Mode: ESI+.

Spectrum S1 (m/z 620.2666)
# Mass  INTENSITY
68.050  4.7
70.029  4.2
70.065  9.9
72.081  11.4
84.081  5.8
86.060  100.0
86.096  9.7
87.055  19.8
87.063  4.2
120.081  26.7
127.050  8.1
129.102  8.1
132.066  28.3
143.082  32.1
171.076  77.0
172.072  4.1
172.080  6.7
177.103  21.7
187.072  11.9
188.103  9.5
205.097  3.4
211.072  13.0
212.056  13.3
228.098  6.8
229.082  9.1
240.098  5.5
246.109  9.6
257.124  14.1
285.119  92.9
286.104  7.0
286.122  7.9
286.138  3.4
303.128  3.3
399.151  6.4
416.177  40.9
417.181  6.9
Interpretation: Low-mass fragments fit 171.076 C7H11N2O3+, 143.082 C6H11N2O2+, 132.066 C5H10NO3+, 129.102 C6H13N2O+, 127.050 C5H7N2O2+, 120.081 C8H10N+, 87.055 C3H7N2O+, 86.096 C5H12N+, 86.060 C4H8NO+, 84.081 C5H10N+, 72.081 C4H10N+, 70.065 C4H8N+. Observed at 1.1 min.

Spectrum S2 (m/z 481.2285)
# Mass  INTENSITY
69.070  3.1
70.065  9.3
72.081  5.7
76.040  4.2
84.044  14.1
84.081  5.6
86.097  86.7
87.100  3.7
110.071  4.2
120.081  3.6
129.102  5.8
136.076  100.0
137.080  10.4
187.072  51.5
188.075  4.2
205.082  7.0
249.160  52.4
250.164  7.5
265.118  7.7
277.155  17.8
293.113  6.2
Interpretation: C22H33N4O8+; most likely C22H32N4O8 as [M+H]+. No structure assigned. Likely class: Polypeptides. Confidence 0.87. Observed at 1.1 min.
Annotated peaks: m/z 293.113 C14H17N2O5+ | m/z 277.155 C15H21N2O3+ | m/z 265.118 C13H17N2O4+ | m/z 249.160 C14H21N2O2+ | m/z 205.082 C7H13N2O5+ | m/z 187.072 C7H11N2O4+ | m/z 136.076 C8H10NO+ | m/z 129.102 C6H13N2O+ | m/z 110.071 C5H8N3+ | m/z 86.097 C5H12N+ | m/z 84.081 C5H10N+ | m/z 84.044 C4H6NO+ | m/z 76.040 C2H6NO2+ | m/z 72.081 C4H10N+ | m/z 70.065 C4H8N+

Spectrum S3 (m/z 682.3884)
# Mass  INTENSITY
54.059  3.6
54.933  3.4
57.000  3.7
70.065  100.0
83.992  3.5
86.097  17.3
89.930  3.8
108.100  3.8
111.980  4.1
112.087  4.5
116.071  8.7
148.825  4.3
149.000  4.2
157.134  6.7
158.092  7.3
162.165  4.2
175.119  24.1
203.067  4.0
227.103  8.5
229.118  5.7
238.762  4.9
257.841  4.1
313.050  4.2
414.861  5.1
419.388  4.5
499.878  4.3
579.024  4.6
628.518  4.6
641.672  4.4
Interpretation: Low-mass fragments fit 158.092 C6H12N3O2+, 157.134 C8H17N2O+, 116.071 C5H10NO2+, 86.097 C5H12N+, 70.065 C4H8N+. Observed at 1.1 min.

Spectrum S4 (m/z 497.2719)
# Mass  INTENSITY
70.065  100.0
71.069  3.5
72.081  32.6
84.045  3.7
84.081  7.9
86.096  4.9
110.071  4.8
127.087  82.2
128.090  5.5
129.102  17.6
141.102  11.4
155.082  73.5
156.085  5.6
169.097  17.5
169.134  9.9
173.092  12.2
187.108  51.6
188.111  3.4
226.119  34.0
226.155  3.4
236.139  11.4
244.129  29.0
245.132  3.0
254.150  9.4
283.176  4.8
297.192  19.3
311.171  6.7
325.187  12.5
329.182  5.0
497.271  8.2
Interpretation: Tentatively CC(NC(=O)C1CCCN1C(=O)CNC(=O)C(NC(=O)C1CCCN1C(=O)CN)C(C)C)C(=O)O or a related isomer (C22H36N6O7, [M+H]+). Likely class: Polypeptides. Confidence 0.66. Observed at 1.2 min.
Annotated peaks: m/z 497.271 C22H37N6O7+ (precursor) | m/z 329.182 C14H25N4O5+ | m/z 325.187 C15H25N4O4+ | m/z 311.171 C14H23N4O4+ | m/z 254.150 C12H20N3O3+ | m/z 244.129 C10H18N3O4+ | m/z 236.139 C12H18N3O2+ | m/z 226.119 C10H16N3O3+ | m/z 187.108 C8H15N2O3+ | m/z 173.092 C7H13N2O3+ | m/z 169.134 C9H17N2O+ | m/z 169.097 C8H13N2O2+ | m/z 155.082 C7H11N2O2+ | m/z 141.102 C7H13N2O+ | m/z 129.102 C6H13N2O+ | m/z 127.087 C6H11N2O+ | m/z 110.071 C5H8N3+ | m/z 86.096 C5H12N+ | m/z 84.081 C5H10N+ | m/z 72.081 C4H10N+ | m/z 70.065 C4H8N+
Ranked candidates for C22H36N6O7 [M+H]+: 66% CC(NC(=O)C1CCCN1C(=O)CNC(=O)C(NC(=O)C1CCCN1C(=O)CN)C(C)C)C(=O)O | 34% none of these

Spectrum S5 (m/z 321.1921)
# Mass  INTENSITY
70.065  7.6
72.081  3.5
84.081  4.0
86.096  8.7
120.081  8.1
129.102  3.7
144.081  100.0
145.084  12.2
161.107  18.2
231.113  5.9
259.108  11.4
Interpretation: Ion formula probably C16H25N4O3+. Confidence 0.61. Observed at 1.3 min.
Annotated peaks: m/z 231.113 C13H15N2O2+ loss of C3H10N2O | m/z 161.107 C10H13N2+ | m/z 144.081 C10H10N+ | m/z 120.081 C8H10N+ | m/z 86.096 C5H12N+ | m/z 70.065 C4H8N+

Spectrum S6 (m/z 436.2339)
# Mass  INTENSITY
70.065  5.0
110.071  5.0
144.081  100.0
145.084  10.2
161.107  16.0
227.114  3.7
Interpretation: Ion formula probably C24H30N5O3+. Confidence 0.58. Observed at 1.3 min.
Annotated peaks: m/z 161.107 C10H13N2+ | m/z 144.081 C10H10N+ | m/z 110.071 C5H8N3+ | m/z 70.065 C4H8N+

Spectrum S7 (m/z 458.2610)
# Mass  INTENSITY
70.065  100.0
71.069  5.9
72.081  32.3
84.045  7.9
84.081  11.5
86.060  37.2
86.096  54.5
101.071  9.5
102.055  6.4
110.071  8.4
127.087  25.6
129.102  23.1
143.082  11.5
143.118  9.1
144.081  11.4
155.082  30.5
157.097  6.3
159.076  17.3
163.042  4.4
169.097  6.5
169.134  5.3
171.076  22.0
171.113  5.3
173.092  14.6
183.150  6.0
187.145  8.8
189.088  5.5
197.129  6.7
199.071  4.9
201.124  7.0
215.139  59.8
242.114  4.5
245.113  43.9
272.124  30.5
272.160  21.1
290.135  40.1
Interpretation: C20H36N5O7+; most likely C20H35N5O7 as [M+H]+. No structure assigned. Confidence 0.78. Observed at 1.4 min.
Annotated peaks: m/z 290.135 C11H20N3O6+ | m/z 272.160 C12H22N3O4+ | m/z 272.124 C11H18N3O5+ | m/z 245.113 C10H17N2O5+ | m/z 242.114 C10H16N3O4+ | m/z 215.139 C10H19N2O3+ | m/z 201.124 C9H17N2O3+ | m/z 199.071 C8H11N2O4+ | m/z 197.129 C10H17N2O2+ | m/z 189.088 C7H13N2O4+ | m/z 187.145 C9H19N2O2+ | m/z 183.150 C10H19N2O+ | m/z 173.092 C7H13N2O3+ | m/z 171.113 C8H15N2O2+ | m/z 171.076 C7H11N2O3+ | m/z 169.134 C9H17N2O+ | m/z 169.097 C8H13N2O2+ | m/z 159.076 C6H11N2O3+ | m/z 157.097 C7H13N2O2+ | m/z 155.082 C7H11N2O2+ | m/z 144.081 C10H10N+ | m/z 143.118 C7H15N2O+ | m/z 143.082 C6H11N2O2+ | m/z 129.102 C6H13N2O+ | m/z 127.087 C6H11N2O+ | m/z 110.071 C5H8N3+ | m/z 102.055 C4H8NO2+ | m/z 101.071 C4H9N2O+ | m/z 86.096 C5H12N+ | m/z 86.060 C4H8NO+ | m/z 84.081 C5H10N+ | m/z 84.045 C4H6NO+ | m/z 72.081 C4H10N+ | m/z 70.065 C4H8N+

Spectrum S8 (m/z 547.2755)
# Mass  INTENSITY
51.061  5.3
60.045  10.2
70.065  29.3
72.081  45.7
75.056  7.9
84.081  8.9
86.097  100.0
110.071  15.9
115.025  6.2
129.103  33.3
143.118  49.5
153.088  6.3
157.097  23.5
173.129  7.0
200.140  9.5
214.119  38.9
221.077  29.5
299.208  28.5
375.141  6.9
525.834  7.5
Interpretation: Low-mass fragments fit 157.097 C7H13N2O2+, 143.118 C7H15N2O+, 129.103 C6H13N2O+, 110.071 C5H8N3+, 86.097 C5H12N+, 84.081 C5H10N+, 75.056 C2H7N2O+, 72.081 C4H10N+, 70.065 C4H8N+, 60.045 C2H6NO+. Observed at 1.5 min.

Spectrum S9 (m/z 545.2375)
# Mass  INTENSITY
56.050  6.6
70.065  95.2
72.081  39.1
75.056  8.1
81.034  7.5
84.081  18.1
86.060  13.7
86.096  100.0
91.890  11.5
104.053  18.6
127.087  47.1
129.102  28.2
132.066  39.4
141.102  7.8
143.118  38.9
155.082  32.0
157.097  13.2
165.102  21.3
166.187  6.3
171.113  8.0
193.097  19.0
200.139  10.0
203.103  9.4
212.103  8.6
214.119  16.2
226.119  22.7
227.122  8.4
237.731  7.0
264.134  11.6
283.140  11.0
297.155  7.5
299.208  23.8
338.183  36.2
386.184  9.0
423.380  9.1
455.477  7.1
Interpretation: Ion formula probably C25H33N6O8+. A better scan would help confirm this. Confidence 0.59. Observed at 1.5 min.
Annotated peaks: m/z 386.184 C19H24N5O4+ | m/z 299.208 C14H27N4O3+ | m/z 264.134 C13H18N3O3+ | m/z 226.119 C10H16N3O3+ | m/z 214.119 C9H16N3O3+ | m/z 212.103 C9H14N3O3+ | m/z 203.103 C8H15N2O4+ | m/z 200.139 C9H18N3O2+ | m/z 193.097 C10H13N2O2+ | m/z 171.113 C8H15N2O2+ | m/z 165.102 C9H13N2O+ | m/z 157.097 C7H13N2O2+ | m/z 155.082 C7H11N2O2+ | m/z 143.118 C7H15N2O+ | m/z 141.102 C7H13N2O+ | m/z 132.066 C5H10NO3+ | m/z 129.102 C6H13N2O+ | m/z 127.087 C6H11N2O+ | m/z 86.096 C5H12N+ | m/z 86.060 C4H8NO+ | m/z 84.081 C5H10N+ | m/z 81.034 C5H5O+ | m/z 75.056 C2H7N2O+ | m/z 72.081 C4H10N+ | m/z 70.065 C4H8N+ | m/z 56.050 C3H6N+
Ranked candidates for C25H32N6O8 [M+H]+: 12% NC(=O)CCC(NC(=O)C(CC(=O)O)NC(=O)C(Cc1c[nH]c2ccccc12)NC(=O)C1CCCN1)C(=O)O (in silico) | 88% none of these

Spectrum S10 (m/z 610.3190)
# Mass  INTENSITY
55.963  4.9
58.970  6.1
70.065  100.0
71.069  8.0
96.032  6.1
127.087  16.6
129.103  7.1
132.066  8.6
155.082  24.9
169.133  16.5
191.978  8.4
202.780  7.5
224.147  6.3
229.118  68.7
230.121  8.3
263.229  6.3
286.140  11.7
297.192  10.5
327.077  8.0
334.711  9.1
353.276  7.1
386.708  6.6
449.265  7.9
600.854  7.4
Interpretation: Low-mass fragments fit 155.082 C7H11N2O2+, 132.066 C5H10NO3+, 129.103 C6H13N2O+, 127.087 C6H11N2O+, 70.065 C4H8N+. Observed at 1.6 min.

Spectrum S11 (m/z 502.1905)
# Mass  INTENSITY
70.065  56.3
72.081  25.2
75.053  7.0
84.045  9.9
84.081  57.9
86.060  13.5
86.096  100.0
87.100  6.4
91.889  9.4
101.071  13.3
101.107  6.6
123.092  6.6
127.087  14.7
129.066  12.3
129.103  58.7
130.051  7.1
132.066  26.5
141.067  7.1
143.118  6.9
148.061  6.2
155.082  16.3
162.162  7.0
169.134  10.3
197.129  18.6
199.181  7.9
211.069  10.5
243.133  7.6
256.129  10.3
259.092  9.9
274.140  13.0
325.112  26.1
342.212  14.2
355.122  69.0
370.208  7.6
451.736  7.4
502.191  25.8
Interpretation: C21H29N5NaO8+; most likely C21H29N5O8 as [M+Na]+. No structure assigned. Likely class: Carboxylic acids and derivatives. This ion alone may not settle the call. Confidence 0.87. Observed at 1.6 min.
Annotated peaks: m/z 502.191 C21H29N5NaO8+ (precursor) | m/z 355.122 C12H20N4NaO7+ | m/z 325.112 C11H18N4NaO6+ | m/z 274.140 C11H20N3O5+ | m/z 259.092 C10H15N2O6+ | m/z 256.129 C11H18N3O4+ | m/z 211.069 C7H12N2NaO4+ | m/z 199.181 C11H23N2O+ | m/z 197.129 C10H17N2O2+ | m/z 169.134 C9H17N2O+ | m/z 155.082 C7H11N2O2+ | m/z 148.061 C5H10NO4+ | m/z 143.118 C7H15N2O+ | m/z 132.066 C5H10NO3+ | m/z 130.051 C5H8NO3+ | m/z 129.103 C6H13N2O+ | m/z 129.066 C5H9N2O2+ | m/z 127.087 C6H11N2O+ | m/z 123.092 C7H11N2+ | m/z 101.107 C5H13N2+ | m/z 101.071 C4H9N2O+ | m/z 86.096 C5H12N+ | m/z 86.060 C4H8NO+ | m/z 84.081 C5H10N+ | m/z 84.045 C4H6NO+ | m/z 72.081 C4H10N+ | m/z 70.065 C4H8N+

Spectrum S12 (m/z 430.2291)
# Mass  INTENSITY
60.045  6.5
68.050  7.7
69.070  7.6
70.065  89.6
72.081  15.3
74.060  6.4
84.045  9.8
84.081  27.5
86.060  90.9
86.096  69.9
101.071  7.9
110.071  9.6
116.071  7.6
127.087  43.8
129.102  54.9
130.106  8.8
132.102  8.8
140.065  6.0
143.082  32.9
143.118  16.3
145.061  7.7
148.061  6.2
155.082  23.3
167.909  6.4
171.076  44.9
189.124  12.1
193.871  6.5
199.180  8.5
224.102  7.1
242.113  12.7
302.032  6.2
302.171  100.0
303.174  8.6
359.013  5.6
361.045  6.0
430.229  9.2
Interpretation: C18H32N5O7+; most likely C18H31N5O7 as [M+H]+. No structure assigned. Confidence 0.75. Observed at 1.6 min.
Annotated peaks: m/z 430.229 C18H32N5O7+ (precursor) | m/z 302.171 C13H24N3O5+ | m/z 242.113 C10H16N3O4+ | m/z 224.102 C10H14N3O3+ | m/z 199.180 C11H23N2O+ | m/z 189.124 C8H17N2O3+ | m/z 171.076 C7H11N2O3+ | m/z 155.082 C7H11N2O2+ | m/z 148.061 C5H10NO4+ | m/z 145.061 C5H9N2O3+ | m/z 143.118 C7H15N2O+ | m/z 143.082 C6H11N2O2+ | m/z 132.102 C6H14NO2+ | m/z 129.102 C6H13N2O+ | m/z 127.087 C6H11N2O+ | m/z 116.071 C5H10NO2+ | m/z 110.071 C5H8N3+ | m/z 101.071 C4H9N2O+ | m/z 86.096 C5H12N+ | m/z 86.060 C4H8NO+ | m/z 84.081 C5H10N+ | m/z 84.045 C4H6NO+ | m/z 74.060 C3H8NO+ | m/z 72.081 C4H10N+ | m/z 70.065 C4H8N+ | m/z 69.070 C5H9+ | m/z 68.050 C4H6N+ | m/z 60.045 C2H6NO+

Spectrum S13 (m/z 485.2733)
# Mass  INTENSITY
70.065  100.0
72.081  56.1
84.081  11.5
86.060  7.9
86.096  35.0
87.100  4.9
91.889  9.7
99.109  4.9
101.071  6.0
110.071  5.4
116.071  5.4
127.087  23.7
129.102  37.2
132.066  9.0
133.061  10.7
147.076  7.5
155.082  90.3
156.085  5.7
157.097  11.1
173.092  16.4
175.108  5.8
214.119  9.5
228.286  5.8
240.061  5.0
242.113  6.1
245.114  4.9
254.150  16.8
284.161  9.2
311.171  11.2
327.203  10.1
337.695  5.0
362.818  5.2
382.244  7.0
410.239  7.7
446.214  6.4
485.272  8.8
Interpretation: Low-mass fragments fit 173.092 C7H13N2O3+, 157.097 C7H13N2O2+, 147.076 C5H11N2O3+, 132.066 C5H10NO3+, 129.102 C6H13N2O+, 127.087 C6H11N2O+, 116.071 C5H10NO2+, 110.071 C5H8N3+, 101.071 C4H9N2O+, 86.096 C5H12N+, 86.060 C4H8NO+, 84.081 C5H10N+, 72.081 C4H10N+, 70.065 C4H8N+. Observed at 1.7 min.

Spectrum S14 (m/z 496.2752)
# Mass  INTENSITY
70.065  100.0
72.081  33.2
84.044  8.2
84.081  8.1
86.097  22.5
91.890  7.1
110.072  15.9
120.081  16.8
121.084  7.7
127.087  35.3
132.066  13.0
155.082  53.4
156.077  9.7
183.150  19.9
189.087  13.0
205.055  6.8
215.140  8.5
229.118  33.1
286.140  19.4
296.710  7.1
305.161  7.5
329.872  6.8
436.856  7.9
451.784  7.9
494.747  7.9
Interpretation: Ion formula probably C26H42NO6S+. The call may need more than this one scan. Confidence 0.60. Observed at 1.7 min.
Annotated peaks: m/z 286.140 C18H22OS+• | m/z 132.066 C5H10NO3+ | m/z 120.081 C8H10N+ | m/z 86.097 C5H12N+ | m/z 84.081 C5H10N+ | m/z 84.044 C4H6NO+ | m/z 72.081 C4H10N+ | m/z 70.065 C4H8N+

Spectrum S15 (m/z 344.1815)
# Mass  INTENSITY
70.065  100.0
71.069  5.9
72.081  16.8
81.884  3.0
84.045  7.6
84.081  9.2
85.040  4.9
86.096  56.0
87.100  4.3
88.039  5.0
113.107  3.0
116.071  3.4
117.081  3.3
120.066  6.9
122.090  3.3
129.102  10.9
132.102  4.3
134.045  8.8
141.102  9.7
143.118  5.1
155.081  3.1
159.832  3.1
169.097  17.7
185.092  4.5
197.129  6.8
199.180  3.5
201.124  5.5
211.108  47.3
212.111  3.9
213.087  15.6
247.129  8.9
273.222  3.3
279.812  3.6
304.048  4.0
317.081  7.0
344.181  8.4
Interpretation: C15H26N3O6+; most likely C15H25N3O6 as [M+H]+. No structure assigned. Confidence 0.85. Observed at 1.7 min.
Annotated peaks: m/z 344.181 C15H26N3O6+ (precursor) | m/z 247.129 C10H19N2O5+ loss of C5H7NO | m/z 213.087 C9H13N2O4+ | m/z 211.108 C10H15N2O3+ | m/z 201.124 C9H17N2O3+ | m/z 197.129 C10H17N2O2+ | m/z 185.092 C8H13N2O3+ | m/z 169.097 C8H13N2O2+ | m/z 143.118 C7H15N2O+ | m/z 141.102 C7H13N2O+ | m/z 134.045 C4H8NO4+ | m/z 132.102 C6H14NO2+ | m/z 129.102 C6H13N2O+ | m/z 120.066 C4H10NO3+ | m/z 88.039 C3H6NO2+ | m/z 86.096 C5H12N+ | m/z 85.040 C3H5N2O+ | m/z 84.081 C5H10N+ | m/z 84.045 C4H6NO+ | m/z 72.081 C4H10N+ | m/z 70.065 C4H8N+
Ranked candidates for C15H25N3O6 [M+H]+: 38% Pro-Asp-Ile, CCC(C)C(NC(=O)C(CC(=O)O)NC(=O)C1CCCN1)C(=O)O | 62% none of these

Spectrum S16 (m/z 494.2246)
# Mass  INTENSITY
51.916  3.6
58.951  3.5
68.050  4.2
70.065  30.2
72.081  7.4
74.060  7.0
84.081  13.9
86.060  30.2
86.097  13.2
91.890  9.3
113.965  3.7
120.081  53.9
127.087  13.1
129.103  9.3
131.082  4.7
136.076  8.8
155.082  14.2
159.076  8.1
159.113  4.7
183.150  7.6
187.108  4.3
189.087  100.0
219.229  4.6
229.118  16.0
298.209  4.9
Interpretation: Low-mass fragments fit 159.076 C6H11N2O3+, 155.082 C7H11N2O2+, 136.076 C8H10NO+, 129.103 C6H13N2O+, 127.087 C6H11N2O+, 120.081 C8H10N+, 86.097 C5H12N+, 86.060 C4H8NO+, 84.081 C5H10N+, 74.060 C3H8NO+, 72.081 C4H10N+, 70.065 C4H8N+. Candidate ion formulas, none certain: C22H32N5O8+ (score 0.10, explains 93%). Observed at 1.7 min.

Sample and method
Source: Clostridium sporogenes
Instrument: Q Exactive
Preparation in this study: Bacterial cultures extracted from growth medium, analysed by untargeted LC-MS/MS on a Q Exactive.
Time: 72 h
Treatment: bile acids added
Strain: G000007625 | Clostridium sporogenes ATCC 15579
Material: bacterial culture
Study: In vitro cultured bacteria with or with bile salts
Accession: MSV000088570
